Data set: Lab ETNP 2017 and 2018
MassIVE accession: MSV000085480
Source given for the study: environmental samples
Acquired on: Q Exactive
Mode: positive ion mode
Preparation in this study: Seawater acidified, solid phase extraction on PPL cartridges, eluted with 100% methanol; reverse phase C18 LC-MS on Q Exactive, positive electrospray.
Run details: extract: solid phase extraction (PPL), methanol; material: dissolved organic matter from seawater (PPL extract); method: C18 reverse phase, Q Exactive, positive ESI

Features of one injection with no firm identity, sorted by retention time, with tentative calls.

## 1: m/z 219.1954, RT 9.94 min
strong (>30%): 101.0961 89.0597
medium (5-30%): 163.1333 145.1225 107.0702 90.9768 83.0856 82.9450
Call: Likely 1-[2-(2-butoxyethoxy)ethoxy]butane, CCCCOCCOCCOCCCC (C12H26O3, [M+H]+). Class: Organooxygen compounds. (p = 0.71).
Chance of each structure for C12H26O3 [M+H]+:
- 1-[2-(2-butoxyethoxy)ethoxy]butane, CCCCOCCOCCOCCCC (0.71)
- not listed (0.29)
Fragment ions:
- 83.0856 = C6H11+
- 101.0961 = C6H13O+
- 107.0702 = C4H11O3+
- 145.1225 = C8H17O2+ loss of C4H10O
- 163.1333 = C8H19O3+ loss of C4H8

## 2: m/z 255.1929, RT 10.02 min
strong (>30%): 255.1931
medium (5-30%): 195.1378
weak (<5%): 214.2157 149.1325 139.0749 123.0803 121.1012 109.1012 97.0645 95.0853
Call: Composition C13H28NaO3+; not identified further. This ion alone may not settle the call.

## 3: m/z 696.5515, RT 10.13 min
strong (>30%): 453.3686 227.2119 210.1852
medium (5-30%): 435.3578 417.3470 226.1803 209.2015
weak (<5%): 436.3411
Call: Candidate ion formulas, none certain: C39H74N3O7+ (score 0.20, explains 98%).

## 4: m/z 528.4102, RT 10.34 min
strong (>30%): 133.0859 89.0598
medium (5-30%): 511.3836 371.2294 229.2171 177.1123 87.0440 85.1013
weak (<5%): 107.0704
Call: [M+NH4]+ of C26H54O9; a weak lead is CCCCCCCCCCOCCOCCOCCOCCOCCOCCOCCOCCO or something close to it. (p = 0.69).
Chance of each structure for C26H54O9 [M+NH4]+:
- CCCCCCCCCCOCCOCCOCCOCCOCCOCCOCCOCCO (0.69)
- not listed (0.31)
Fragment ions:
- 85.1013 = C6H13+
- 87.0440 = C4H7O2+
- 89.0598 = C4H9O2+
- 107.0704 = C4H11O3+
- 133.0859 = C6H13O3+
- 177.1123 = C8H17O4+
- 229.2171 = C14H29O2+
- 511.3836 = C26H55O9+ loss of NH3

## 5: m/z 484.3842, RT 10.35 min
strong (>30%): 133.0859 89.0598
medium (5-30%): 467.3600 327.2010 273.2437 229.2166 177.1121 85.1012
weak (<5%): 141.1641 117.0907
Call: [M+NH4]+ of C24H50O8; a weak lead is CCCCCCCCCCOCCOCCOCCOCCOCCOCCOCCO or something close to it. (p = 0.65).
Chance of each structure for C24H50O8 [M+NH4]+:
- CCCCCCCCCCOCCOCCOCCOCCOCCOCCOCCO (0.65)
- not listed (0.35)
Fragment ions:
- 85.1012 = C6H13+
- 89.0598 = C4H9O2+
- 117.0907 = C6H13O2+
- 133.0859 = C6H13O3+
- 141.1641 = C10H21+
- 177.1121 = C8H17O4+
- 229.2166 = C14H29O2+
- 327.2010 = C14H31O8+

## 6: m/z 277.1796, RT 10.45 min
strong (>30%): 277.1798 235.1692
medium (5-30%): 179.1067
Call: C17H25O3+; most likely C17H24O3 as [M+H]+. No structure assigned. (p = 0.74).
Chance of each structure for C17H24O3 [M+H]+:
- (3,6-ditert-butyl-2-formylphenyl) acetate, CC(=O)Oc1c(C(C)(C)C)ccc(C(C)(C)C)c1C=O (0.09)
- (2,6-ditert-butyl-4-formylphenyl) acetate, CC(=O)Oc1c(C(C)(C)C)cc(C=O)cc1C(C)(C)C (0.04)
- CC(=O)OC=C1C=C(C(C)(C)C)C(=O)C(C(C)(C)C)=C1 (0.03)
- not listed (0.84)
Fragment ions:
- 179.1067 = C11H15O2+ loss of C6H10O
- 235.1692 = C15H23O2+ loss of C2H2O
- 277.1798 = C17H25O3+ (precursor)

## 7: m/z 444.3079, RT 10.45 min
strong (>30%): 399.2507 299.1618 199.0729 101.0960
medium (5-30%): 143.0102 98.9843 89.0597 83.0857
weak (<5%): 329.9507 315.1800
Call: C20H47NO7P+; most likely C20H43O7P as [M+NH4]+. No structure assigned. (p = 0.84).
Chance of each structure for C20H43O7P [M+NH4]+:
- CCCCCCOCCOP(=O)(OCCOCCCC)OCCOCCCC (in silico) (0.10)
- not listed (0.90)
Fragment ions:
- 83.0857 = C6H11+
- 89.0597 = C4H9O2+
- 98.9843 = H4O4P+
- 101.0960 = C6H13O+
- 143.0102 = C2H8O5P+
- 199.0729 = C6H16O5P+
- 299.1618 = C12H28O6P+
- 399.2507 = C18H40O7P+ loss of C2H7N

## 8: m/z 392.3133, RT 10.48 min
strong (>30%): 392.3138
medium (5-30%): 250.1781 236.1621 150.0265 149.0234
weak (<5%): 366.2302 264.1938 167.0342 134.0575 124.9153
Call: Composition C22H43NNaO3+; not identified further. This ion alone may not settle the call.

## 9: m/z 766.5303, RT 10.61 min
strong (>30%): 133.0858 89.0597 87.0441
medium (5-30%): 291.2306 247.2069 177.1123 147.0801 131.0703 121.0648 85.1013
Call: [M+NH4]+ of C39H72O13; a weak lead is CCCCCCCCCc1ccc(OCCOCCOCCOCCOCCOCCOCCOCCOCCOCCOCCOCCO)cc1 or something close to it. (p = 0.52).
Chance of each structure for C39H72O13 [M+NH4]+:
- CCCCCCCCCc1ccc(OCCOCCOCCOCCOCCOCCOCCOCCOCCOCCOCCOCCO)cc1 (0.33)
- CCCCCCC(C)(C)c1ccc(OCCOCCOCCOCCOCCOCCOCCOCCOCCOCCOCCOCCO)cc1 (0.04)
- not listed (0.63)
Fragment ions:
- 85.1013 = C6H13+
- 87.0441 = C4H7O2+
- 89.0597 = C4H9O2+
- 121.0648 = C8H9O+
- 131.0703 = C6H11O3+
- 133.0858 = C6H13O3+
- 147.0801 = C10H11O+
- 177.1123 = C8H17O4+

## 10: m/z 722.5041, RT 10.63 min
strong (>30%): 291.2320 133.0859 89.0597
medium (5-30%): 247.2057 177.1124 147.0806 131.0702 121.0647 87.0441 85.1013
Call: [M+NH4]+ of C37H68O12; a weak lead is CCCCCCCCCc1ccc(OCCOCCOCCOCCOCCOCCOCCOCCOCCOCCOCCO)cc1 or something close to it. (p = 0.52).
Chance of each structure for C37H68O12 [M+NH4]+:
- CCCCCCCCCc1ccc(OCCOCCOCCOCCOCCOCCOCCOCCOCCOCCOCCO)cc1 (0.37)
- CCCCCCC(C)(C)c1ccc(OCCOCCOCCOCCOCCOCCOCCOCCOCCOCCOCCO)cc1 (0.11)
- CCC(C)CCC(CC)c1ccc(OCCOCCOCCOCCOCCOCCOCCOCCOCCOCCOCCO)cc1 (0.06)
- not listed (0.46)
Fragment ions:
- 85.1013 = C6H13+
- 87.0441 = C4H7O2+
- 89.0597 = C4H9O2+
- 121.0647 = C8H9O+
- 131.0702 = C6H11O3+
- 133.0859 = C6H13O3+
- 147.0806 = C10H11O+
- 177.1124 = C8H17O4+
- 247.2057 = C17H27O+
- 291.2320 = C19H31O2+

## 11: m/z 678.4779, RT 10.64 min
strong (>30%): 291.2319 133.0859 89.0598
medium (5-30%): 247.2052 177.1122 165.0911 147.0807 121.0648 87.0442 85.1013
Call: [M+NH4]+ of C35H64O11; a weak lead is CCCCCCCCCc1ccc(OCCOCCOCCOCCOCCOCCOCCOCCOCCOCCO)cc1 or something close to it. (p = 0.52).
Chance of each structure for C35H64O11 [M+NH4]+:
- CCCCCCCCCc1ccc(OCCOCCOCCOCCOCCOCCOCCOCCOCCOCCO)cc1 (0.18)
- CCCCCCC(C)(C)c1ccc(OCCOCCOCCOCCOCCOCCOCCOCCOCCOCCO)cc1 (0.14)
- CC(C)CC(C)CC(C)c1ccc(OCCOCCOCCOCCOCCOCCOCCOCCOCCOCCO)cc1 (0.06)
- not listed (0.62)
Fragment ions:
- 85.1013 = C6H13+
- 87.0442 = C4H7O2+
- 89.0598 = C4H9O2+
- 121.0648 = C8H9O+
- 133.0859 = C6H13O3+
- 147.0807 = C10H11O+
- 165.0911 = C10H13O2+
- 177.1122 = C8H17O4+
- 247.2052 = C17H27O+
- 291.2319 = C19H31O2+

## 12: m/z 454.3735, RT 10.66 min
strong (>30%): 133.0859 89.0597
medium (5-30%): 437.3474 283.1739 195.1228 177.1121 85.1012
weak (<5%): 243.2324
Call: [M+NH4]+ of C23H48O7; a weak lead is CCCCCCCCCCCOCCOCCOCCOCCOCCOCCO or something close to it. (p = 0.66).
Chance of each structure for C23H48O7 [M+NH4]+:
- CCCCCCCCCCCOCCOCCOCCOCCOCCOCCO (0.66)
- not listed (0.34)
Fragment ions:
- 85.1012 = C6H13+
- 89.0597 = C4H9O2+
- 133.0859 = C6H13O3+
- 177.1121 = C8H17O4+
- 195.1228 = C8H19O5+
- 243.2324 = C15H31O2+
- 437.3474 = C23H49O7+ loss of NH3

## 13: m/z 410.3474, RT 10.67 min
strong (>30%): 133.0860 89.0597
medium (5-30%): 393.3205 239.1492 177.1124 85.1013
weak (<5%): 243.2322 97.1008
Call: [M+NH4]+ of C21H44O6; a weak lead is 2-[2-[2-[2-(2-undecoxyethoxy)ethoxy]ethoxy]ethoxy]ethanol, CCCCCCCCCCCOCCOCCOCCOCCOCCO or something close to it. (p = 0.66).
Chance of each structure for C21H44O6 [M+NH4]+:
- 2-[2-[2-[2-(2-undecoxyethoxy)ethoxy]ethoxy]ethoxy]ethanol, CCCCCCCCCCCOCCOCCOCCOCCOCCO (0.66)
- CC(C)CCCCCCCCOCCOCCOCCOCCOCCO (0.05)
- not listed (0.29)
Fragment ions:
- 85.1013 = C6H13+
- 97.1008 = C7H13+
- 239.1492 = C10H23O6+
- 393.3205 = C21H45O6+ loss of NH3

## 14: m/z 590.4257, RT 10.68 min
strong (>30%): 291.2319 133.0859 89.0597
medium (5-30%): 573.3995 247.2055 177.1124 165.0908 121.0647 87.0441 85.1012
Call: [M+NH4]+ of C31H56O9; a weak lead is CCCCCCCCCc1ccc(OCCOCCOCCOCCOCCOCCOCCOCCO)cc1 or something close to it. (p = 0.52).
Chance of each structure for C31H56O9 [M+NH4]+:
- CCCCCCCCCc1ccc(OCCOCCOCCOCCOCCOCCOCCOCCO)cc1 (0.30)
- CCCCCCC(C)(C)c1ccc(OCCOCCOCCOCCOCCOCCOCCOCCO)cc1 (0.20)
- not listed (0.50)
Fragment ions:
- 85.1012 = C6H13+
- 87.0441 = C4H7O2+
- 121.0647 = C8H9O+
- 165.0908 = C10H13O2+
- 247.2055 = C17H27O+
- 291.2319 = C19H31O2+
- 573.3995 = C31H57O9+ loss of NH3

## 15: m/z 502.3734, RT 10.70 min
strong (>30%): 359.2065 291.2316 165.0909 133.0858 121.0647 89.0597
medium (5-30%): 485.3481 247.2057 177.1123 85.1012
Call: [M+NH4]+ of C27H48O7; a weak lead is CCCCCCCCCc1ccc(OCCOCCOCCOCCOCCOCCO)cc1 or something close to it. (p = 0.51).
Chance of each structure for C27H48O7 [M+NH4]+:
- CCCCCCC(C)(C)c1ccc(OCCOCCOCCOCCOCCOCCO)cc1 (0.21)
- CCCCCCCCCc1ccc(OCCOCCOCCOCCOCCOCCO)cc1 (0.14)
- not listed (0.65)
Fragment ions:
- 85.1012 = C6H13+
- 121.0647 = C8H9O+
- 165.0909 = C10H13O2+
- 247.2057 = C17H27O+
- 359.2065 = C18H31O7+
- 485.3481 = C27H49O7+ loss of NH3

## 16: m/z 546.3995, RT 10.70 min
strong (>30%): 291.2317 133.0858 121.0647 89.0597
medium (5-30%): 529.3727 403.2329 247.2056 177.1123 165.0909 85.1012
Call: [M+NH4]+ of C29H52O8; a weak lead is CCCCCCCCCc1ccc(OCCOCCOCCOCCOCCOCCOCCO)cc1 or something close to it. (p = 0.52).
Chance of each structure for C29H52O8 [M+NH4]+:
- CCCCCCCCCc1ccc(OCCOCCOCCOCCOCCOCCOCCO)cc1 (0.22)
- CCCCCCC(C)(C)c1ccc(OCCOCCOCCOCCOCCOCCOCCO)cc1 (0.18)
- not listed (0.60)
Fragment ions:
- 85.1012 = C6H13+
- 121.0647 = C8H9O+
- 165.0909 = C10H13O2+
- 247.2056 = C17H27O+
- 291.2317 = C19H31O2+
- 403.2329 = C20H35O8+
- 529.3727 = C29H53O8+ loss of NH3

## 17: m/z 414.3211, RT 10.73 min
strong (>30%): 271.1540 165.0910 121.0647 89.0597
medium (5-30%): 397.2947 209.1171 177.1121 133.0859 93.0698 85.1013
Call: C23H44NO5+; most likely C23H40O5 as [M+NH4]+. No structure assigned. (p = 1.00).
Chance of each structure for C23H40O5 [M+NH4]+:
- CCCCCCC(C)(C)c1ccc(OCCOCCOCCOCCO)cc1 (0.30)
- not listed (0.70)
Fragment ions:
- 85.1013 = C6H13+
- 93.0698 = C7H9+
- 121.0647 = C8H9O+
- 165.0910 = C10H13O2+
- 209.1171 = C12H17O3+
- 271.1540 = C14H23O5+
- 397.2947 = C23H41O5+ loss of NH3

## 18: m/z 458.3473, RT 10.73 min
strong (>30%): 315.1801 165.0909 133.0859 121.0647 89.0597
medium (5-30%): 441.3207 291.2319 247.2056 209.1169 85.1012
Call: [M+NH4]+ of C25H44O6; a weak lead is CCCCCCCCCc1ccc(OCCOCCOCCOCCOCCO)cc1 or something close to it. (p = 0.51).
Chance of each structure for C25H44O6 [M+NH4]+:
- CCCCCCC(C)(C)c1ccc(OCCOCCOCCOCCOCCO)cc1 (0.28)
- CCCCCCCCCc1ccc(OCCOCCOCCOCCOCCO)cc1 (0.14)
- not listed (0.58)
Fragment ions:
- 85.1012 = C6H13+
- 121.0647 = C8H9O+
- 165.0909 = C10H13O2+
- 209.1169 = C12H17O3+
- 247.2056 = C17H27O+
- 315.1801 = C16H27O6+
- 441.3207 = C25H45O6+ loss of NH3

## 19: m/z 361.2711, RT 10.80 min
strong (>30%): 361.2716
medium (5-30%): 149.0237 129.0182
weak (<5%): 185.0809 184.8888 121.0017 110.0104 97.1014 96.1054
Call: Fragments with one fitting formula: 129.0182 C5H5O4+, 97.1014 C7H13+.

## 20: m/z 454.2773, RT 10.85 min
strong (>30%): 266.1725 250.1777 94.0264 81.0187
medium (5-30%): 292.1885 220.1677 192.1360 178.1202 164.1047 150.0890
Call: Tentative composition C22H41NNaO7+. (p = 0.59).
Fragment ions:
- 81.0187 = CH5O4+
- 94.0264 = C3H5NNaO+
- 150.0890 = C7H13NNaO+
- 164.1047 = C8H15NNaO+
- 178.1202 = C9H17NNaO+
- 192.1360 = C10H19NNaO+
- 220.1677 = C12H23NNaO+
- 250.1777 = C13H25NNaO2+
- 266.1725 = C13H25NNaO3+
- 292.1885 = C15H27NNaO3+

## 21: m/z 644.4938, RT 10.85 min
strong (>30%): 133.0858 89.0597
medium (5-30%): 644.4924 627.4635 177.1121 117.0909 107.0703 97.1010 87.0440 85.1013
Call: [M+NH4]+ of C32H66O11; a weak lead is CCCCCCCCCCCCOCCOCCOCCOCCOCCOCCOCCOCCOCCOCCO or something close to it. (p = 0.66).
Chance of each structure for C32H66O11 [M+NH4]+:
- CCCCCCCCCCCCOCCOCCOCCOCCOCCOCCOCCOCCOCCOCCO (0.66)
- CC(C)CC(C)CC(CC(C)C)OCCOCCOCCOCCOCCOCCOCCOCCOCCOCCO (0.03)
- not listed (0.31)
Fragment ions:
- 85.1013 = C6H13+
- 87.0440 = C4H7O2+
- 89.0597 = C4H9O2+
- 97.1010 = C7H13+
- 107.0703 = C4H11O3+
- 117.0909 = C6H13O2+
- 133.0858 = C6H13O3+
- 177.1121 = C8H17O4+
- 644.4924 = C32H70NO11+ (precursor)

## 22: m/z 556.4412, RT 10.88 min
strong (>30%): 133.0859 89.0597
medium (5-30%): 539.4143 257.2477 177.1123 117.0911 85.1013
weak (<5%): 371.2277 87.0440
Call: [M+NH4]+ of C28H58O9; a weak lead is Octaethylene glycol monododecyl ether, CCCCCCCCCCCCOCCOCCOCCOCCOCCOCCOCCOCCO or something close to it. (p = 0.58).
Chance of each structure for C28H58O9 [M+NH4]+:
- Octaethylene glycol monododecyl ether, CCCCCCCCCCCCOCCOCCOCCOCCOCCOCCOCCOCCO (0.58)
- not listed (0.42)
Fragment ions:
- 85.1013 = C6H13+
- 87.0440 = C4H7O2+
- 89.0597 = C4H9O2+
- 117.0911 = C6H13O2+
- 133.0859 = C6H13O3+
- 177.1123 = C8H17O4+
- 257.2477 = C16H33O2+
- 371.2277 = C16H35O9+
- 539.4143 = C28H59O9+ loss of NH3

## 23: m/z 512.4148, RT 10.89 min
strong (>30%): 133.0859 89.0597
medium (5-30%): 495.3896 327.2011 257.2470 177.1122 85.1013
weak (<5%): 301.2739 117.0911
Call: Likely Dodecylheptaglycol, CCCCCCCCCCCCOCCOCCOCCOCCOCCOCCOCCO or a close isomer (C26H54O8, [M+NH4]+). (p = 0.70).
Chance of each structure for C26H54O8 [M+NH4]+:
- Dodecylheptaglycol, CCCCCCCCCCCCOCCOCCOCCOCCOCCOCCOCCO (0.70)
- not listed (0.30)
Fragment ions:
- 85.1013 = C6H13+
- 89.0597 = C4H9O2+
- 117.0911 = C6H13O2+
- 133.0859 = C6H13O3+
- 177.1122 = C8H17O4+
- 257.2470 = C16H33O2+
- 327.2011 = C14H31O8+
- 495.3896 = C26H55O8+ loss of NH3

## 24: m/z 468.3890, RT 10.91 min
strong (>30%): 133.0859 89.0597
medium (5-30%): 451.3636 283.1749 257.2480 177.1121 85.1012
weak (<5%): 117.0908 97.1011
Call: C24H54NO7+; most likely C24H50O7 as [M+NH4]+. No structure assigned. (p = 0.82).
Chance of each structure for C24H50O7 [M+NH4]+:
- Hexaethylene glycol monododecyl ether, CCCCCCCCCCCCOCCOCCOCCOCCOCCOCCO (0.38)
- CCCCCCCCCCC(C)OCCOCCOCCOCCOCCOCCO (in silico) (0.05)
- not listed (0.57)
Fragment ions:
- 85.1012 = C6H13+
- 97.1011 = C7H13+
- 117.0908 = C6H13O2+
- 257.2480 = C16H33O2+
- 283.1749 = C12H27O7+
- 451.3636 = C24H51O7+ loss of NH3

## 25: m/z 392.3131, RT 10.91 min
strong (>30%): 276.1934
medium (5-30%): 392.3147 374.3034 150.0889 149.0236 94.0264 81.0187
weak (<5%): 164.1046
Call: C22H43NNaO3+; most likely C22H43NO3 as [M+Na]+. No structure assigned. (p = 0.77).
Fragment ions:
- 94.0264 = C3H5NNaO+
- 150.0889 = C7H13NNaO+
- 164.1046 = C8H15NNaO+
- 276.1934 = C15H27NNaO2+
- 374.3034 = C22H41NNaO2+ loss of H2O
- 392.3147 = C22H43NNaO3+ (precursor)

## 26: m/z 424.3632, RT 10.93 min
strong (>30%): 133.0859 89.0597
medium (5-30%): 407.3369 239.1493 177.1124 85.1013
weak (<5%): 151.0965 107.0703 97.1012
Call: Likely Laureth-5, CCCCCCCCCCCCOCCOCCOCCOCCOCCO or a close isomer (C22H46O6, [M+NH4]+). Class: Organooxygen compounds. (p = 0.82).
Chance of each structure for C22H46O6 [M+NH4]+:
- Laureth-5, CCCCCCCCCCCCOCCOCCOCCOCCOCCO (0.82)
- not listed (0.18)
Fragment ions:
- 85.1013 = C6H13+
- 97.1012 = C7H13+
- 107.0703 = C4H11O3+
- 151.0965 = C6H15O4+
- 239.1493 = C10H23O6+
- 407.3369 = C22H47O6+ loss of NH3

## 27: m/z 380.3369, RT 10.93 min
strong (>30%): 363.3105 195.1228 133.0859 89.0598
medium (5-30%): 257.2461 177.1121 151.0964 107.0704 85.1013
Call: Likely 3,6,9,12-Tetraoxatetracosan-1-ol, CCCCCCCCCCCCOCCOCCOCCOCCO or a close isomer (C20H42O5, [M+NH4]+). (p = 0.83).
Chance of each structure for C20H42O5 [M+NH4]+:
- 3,6,9,12-Tetraoxatetracosan-1-ol, CCCCCCCCCCCCOCCOCCOCCOCCO (0.83)
- 2-[2-[2-[2-(3-methylundecoxy)ethoxy]ethoxy]ethoxy]ethanol, CCCCCCCCC(C)CCOCCOCCOCCOCCO (0.06)
- not listed (0.11)
Fragment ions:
- 85.1013 = C6H13+
- 107.0704 = C4H11O3+
- 151.0964 = C6H15O4+
- 195.1228 = C8H19O5+
- 363.3105 = C20H43O5+ loss of NH3

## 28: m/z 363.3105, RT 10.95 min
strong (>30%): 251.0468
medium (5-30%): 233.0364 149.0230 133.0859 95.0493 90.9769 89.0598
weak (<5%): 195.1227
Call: Composition C20H43O5+; not identified further. This scan alone may not settle the call.

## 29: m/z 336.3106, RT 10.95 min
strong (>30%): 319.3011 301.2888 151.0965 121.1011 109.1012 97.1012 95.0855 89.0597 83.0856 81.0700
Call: Likely Triethylene Glycol Monododecyl Ether, CCCCCCCCCCCCOCCOCCOCCO or a close isomer (C18H38O4, [M+NH4]+). (p = 0.76).
Chance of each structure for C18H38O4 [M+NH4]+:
- Triethylene Glycol Monododecyl Ether, CCCCCCCCCCCCOCCOCCOCCO (0.76)
- 2-[2-[2-(3-methylundecoxy)ethoxy]ethoxy]ethanol, CCCCCCCCC(C)CCOCCOCCOCCO (0.03)
- not listed (0.21)
Fragment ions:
- 81.0700 = C6H9+
- 83.0856 = C6H11+
- 95.0855 = C7H11+
- 97.1012 = C7H13+
- 109.1012 = C8H13+
- 121.1011 = C9H13+
- 151.0965 = C6H15O4+

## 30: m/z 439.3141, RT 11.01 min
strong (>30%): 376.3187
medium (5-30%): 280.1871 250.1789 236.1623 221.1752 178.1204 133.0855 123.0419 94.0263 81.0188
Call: Fragments with one fitting formula: 133.0855 C6H13O3+. Candidate ion formulas, none certain: C22H44N2NaO5+ (score 0.09, explains 77%).

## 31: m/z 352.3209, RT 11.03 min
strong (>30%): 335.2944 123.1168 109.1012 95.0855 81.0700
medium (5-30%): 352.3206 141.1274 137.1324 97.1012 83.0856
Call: Tentatively the lipid FA 22:3 (C22H38O2, [M+NH4]+). (p = 0.55).
Fragment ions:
- 81.0700 = C6H9+
- 83.0856 = C6H11+
- 95.0855 = C7H11+
- 97.1012 = C7H13+
- 109.1012 = C8H13+
- 123.1168 = C9H15+
- 137.1324 = C10H17+
- 141.1274 = C9H17O+
- 335.2944 = C22H39O2+ loss of NH3
- 352.3206 = C22H42NO2+ (precursor)

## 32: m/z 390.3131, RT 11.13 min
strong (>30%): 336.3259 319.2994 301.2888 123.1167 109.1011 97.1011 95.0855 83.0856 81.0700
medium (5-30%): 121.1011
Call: Fragments with one fitting formula: 123.1167 C9H15+, 121.1011 C9H13+, 109.1011 C8H13+, 97.1011 C7H13+, 95.0855 C7H11+, 83.0856 C6H11+, 81.0700 C6H9+.

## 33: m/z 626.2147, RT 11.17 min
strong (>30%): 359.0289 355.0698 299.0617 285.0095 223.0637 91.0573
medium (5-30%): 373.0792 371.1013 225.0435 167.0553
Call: Reads as siloxane background ion. (p = 0.95)

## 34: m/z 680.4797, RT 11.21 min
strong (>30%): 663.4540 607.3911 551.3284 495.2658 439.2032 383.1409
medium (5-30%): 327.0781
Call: Likely Tris(2,4-di-tert-butylphenyl)phosphate, CC(C)(C)c1ccc(OP(=O)(Oc2ccc(C(C)(C)C)cc2C(C)(C)C)Oc2ccc(C(C)(C)C)cc2C(C)(C)C)c(C(C)(C)C)c1 (C42H63O4P, [M+NH4]+). Class: Organic phosphoric acids and derivatives. (p = 0.84).
Chance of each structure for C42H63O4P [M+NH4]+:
- Tris(2,4-di-tert-butylphenyl)phosphate, CC(C)(C)c1ccc(OP(=O)(Oc2ccc(C(C)(C)C)cc2C(C)(C)C)Oc2ccc(C(C)(C)C)cc2C(C)(C)C)c(C(C)(C)C)c1 (0.84)
- not listed (0.16)
Fragment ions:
- 327.0781 = C18H16O4P+
- 383.1409 = C22H24O4P+
- 439.2032 = C26H32O4P+
- 495.2658 = C30H40O4P+
- 551.3284 = C34H48O4P+
- 607.3911 = C38H56O4P+ loss of C4H11N
- 663.4540 = C42H64O4P+ loss of NH3
